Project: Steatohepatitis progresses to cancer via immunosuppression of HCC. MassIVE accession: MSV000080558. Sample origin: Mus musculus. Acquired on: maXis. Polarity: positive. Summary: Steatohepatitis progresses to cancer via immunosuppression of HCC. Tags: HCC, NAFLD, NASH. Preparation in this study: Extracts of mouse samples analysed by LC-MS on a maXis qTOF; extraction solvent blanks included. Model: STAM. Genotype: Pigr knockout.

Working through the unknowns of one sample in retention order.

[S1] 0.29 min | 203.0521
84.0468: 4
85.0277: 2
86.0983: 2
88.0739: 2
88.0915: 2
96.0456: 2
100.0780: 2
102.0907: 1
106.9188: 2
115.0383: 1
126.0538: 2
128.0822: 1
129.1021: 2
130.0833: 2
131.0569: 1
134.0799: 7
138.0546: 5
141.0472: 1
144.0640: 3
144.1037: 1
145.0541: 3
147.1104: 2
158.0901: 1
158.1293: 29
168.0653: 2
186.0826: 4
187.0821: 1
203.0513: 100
Ion formula probably C6H12NaO6+. This spectrum alone may not be enough to confirm it.

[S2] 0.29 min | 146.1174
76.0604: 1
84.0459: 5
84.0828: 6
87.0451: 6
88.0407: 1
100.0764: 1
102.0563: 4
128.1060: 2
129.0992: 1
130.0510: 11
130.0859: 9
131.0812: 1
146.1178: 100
Composition C7H16NO2+; not identified further. A better scan would help confirm this.

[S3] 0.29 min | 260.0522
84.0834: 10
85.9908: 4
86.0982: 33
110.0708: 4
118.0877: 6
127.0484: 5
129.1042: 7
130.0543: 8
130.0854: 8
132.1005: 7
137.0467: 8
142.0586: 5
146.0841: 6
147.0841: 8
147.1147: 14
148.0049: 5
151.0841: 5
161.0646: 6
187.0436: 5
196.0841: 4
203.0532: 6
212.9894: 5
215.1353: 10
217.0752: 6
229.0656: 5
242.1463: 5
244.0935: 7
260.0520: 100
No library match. No confident formula. Fragments with one fitting formula: 110.0708 C5H8N3+.

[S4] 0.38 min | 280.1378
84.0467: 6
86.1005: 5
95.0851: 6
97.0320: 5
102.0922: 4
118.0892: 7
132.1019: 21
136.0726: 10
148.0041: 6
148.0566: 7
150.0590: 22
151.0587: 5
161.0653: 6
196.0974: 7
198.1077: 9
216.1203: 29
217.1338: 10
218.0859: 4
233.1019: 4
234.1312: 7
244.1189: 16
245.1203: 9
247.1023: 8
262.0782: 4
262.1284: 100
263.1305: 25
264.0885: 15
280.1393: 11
Ion C11H22NO7+, likely [M+H]+ of C11H21NO7; structure open. A better scan would help confirm this.
Candidates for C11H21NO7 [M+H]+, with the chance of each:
- N-(1-Deoxy-1-fructosyl)valine, CC(C)C(NCC1(O)OC(CO)C(O)C1O)C(=O)O 0.06
- CC(C)C(NC(C=O)C(O)C(O)C(O)CO)C(=O)O 0.05
- N-(1-deoxy-fructopyranos-1-yl)-valine betaine, CC(C)C(NCC1(O)OCC(O)C(O)C1O)C(=O)O 0.03
- not listed 0.86
Peak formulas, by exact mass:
- 280.1393 precursor
- 262.1284 C11H20NO6+ (H2O lost)
- 244.1189 C11H18NO5+ (2 H2O lost)
- 233.1019 C10H17O6+ (CH5NO lost)
- 196.0974 C10H14NO3+ (CH8O4 lost)
- 132.1019 C6H14NO2+
- 102.0922 C5H12NO+
- 95.0851 C7H11+

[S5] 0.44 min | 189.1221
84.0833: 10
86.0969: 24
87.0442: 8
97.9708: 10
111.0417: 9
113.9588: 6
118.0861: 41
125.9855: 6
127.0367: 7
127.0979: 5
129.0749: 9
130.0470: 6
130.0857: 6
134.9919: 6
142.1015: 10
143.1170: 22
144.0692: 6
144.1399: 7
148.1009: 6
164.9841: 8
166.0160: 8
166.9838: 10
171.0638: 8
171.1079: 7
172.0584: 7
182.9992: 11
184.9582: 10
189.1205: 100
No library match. Tentative formulas, best first: C8H17N2O3+, score 0.53. If right, neutral C8H16N2O3, [M+H]+. Under C8H17N2O3+: assigned ions: 143.1170 C7H15N2O+, 130.0857 C6H12NO2+, 118.0861 C5H12NO2+, 87.0442 C4H7O2+, 86.0969 C5H12N+. Neutral losses: CH2O2 to 143.1170.

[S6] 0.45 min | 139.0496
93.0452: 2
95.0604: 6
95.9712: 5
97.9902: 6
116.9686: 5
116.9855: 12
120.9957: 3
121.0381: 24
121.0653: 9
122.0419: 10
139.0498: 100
Ion C6H7N2O2+, likely [M+H]+ of C6H6N2O2; structure open.

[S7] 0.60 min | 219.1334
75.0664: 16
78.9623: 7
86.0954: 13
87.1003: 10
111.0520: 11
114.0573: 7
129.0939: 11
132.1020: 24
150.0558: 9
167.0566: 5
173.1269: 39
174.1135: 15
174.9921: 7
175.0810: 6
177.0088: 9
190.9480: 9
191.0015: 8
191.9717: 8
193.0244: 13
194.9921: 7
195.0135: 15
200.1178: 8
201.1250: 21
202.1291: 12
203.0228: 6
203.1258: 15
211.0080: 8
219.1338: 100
Ion C9H19N2O4+, likely [M+H]+ of C9H18N2O4; structure open.

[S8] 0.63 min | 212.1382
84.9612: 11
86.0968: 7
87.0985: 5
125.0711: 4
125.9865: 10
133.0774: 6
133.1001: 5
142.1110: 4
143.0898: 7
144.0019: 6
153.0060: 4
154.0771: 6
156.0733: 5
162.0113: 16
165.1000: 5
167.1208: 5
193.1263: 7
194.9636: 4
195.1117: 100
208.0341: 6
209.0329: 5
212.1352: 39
Composition C10H18N3O2+; not identified further. A better scan would help confirm this.
